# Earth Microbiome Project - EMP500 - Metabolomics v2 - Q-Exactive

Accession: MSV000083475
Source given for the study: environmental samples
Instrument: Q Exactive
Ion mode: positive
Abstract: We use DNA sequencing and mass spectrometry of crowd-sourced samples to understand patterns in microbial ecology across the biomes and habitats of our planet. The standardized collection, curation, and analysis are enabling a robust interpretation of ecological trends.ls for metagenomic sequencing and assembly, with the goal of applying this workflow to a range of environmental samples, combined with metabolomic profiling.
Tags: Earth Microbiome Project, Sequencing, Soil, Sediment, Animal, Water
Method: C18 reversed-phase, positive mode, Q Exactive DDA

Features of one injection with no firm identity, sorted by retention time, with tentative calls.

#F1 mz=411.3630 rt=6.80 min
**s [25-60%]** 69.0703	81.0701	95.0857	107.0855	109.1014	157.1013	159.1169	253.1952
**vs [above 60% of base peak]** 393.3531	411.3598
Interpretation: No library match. No formula scored well. Precursor loses H2O to 393.3531. By mass alone: 159.1169 C12H15+, 157.1013 C12H13+, 109.1014 C8H13+, 107.0855 C8H11+, 95.0857 C7H11+, 81.0701 C6H9+, 69.0703 C5H9+.

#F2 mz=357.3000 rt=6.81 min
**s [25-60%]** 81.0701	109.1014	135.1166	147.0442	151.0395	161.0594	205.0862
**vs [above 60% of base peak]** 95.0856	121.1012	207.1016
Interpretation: Ion formula C21H41O4+; adduct and structure open. Confidence 0.99.
Peak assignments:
  m/z 81.0701 C6H9+
  m/z 95.0856 C7H11+
  m/z 109.1014 C8H13+

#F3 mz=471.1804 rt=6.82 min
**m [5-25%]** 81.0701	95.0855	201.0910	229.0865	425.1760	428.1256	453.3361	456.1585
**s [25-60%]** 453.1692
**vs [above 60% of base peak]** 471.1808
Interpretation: Tentative composition C29H27O6+. Confidence 0.53.
Peak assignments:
  m/z 81.0701 C6H9+
  m/z 95.0855 C7H11+
  m/z 201.0910 C13H13O2+
  m/z 229.0865 C14H13O3+
  m/z 425.1760 C28H25O4+
  m/z 428.1256 C26H20O6+•
  m/z 453.1692 C29H25O5+
  m/z 471.1808 C29H27O6+ (precursor)
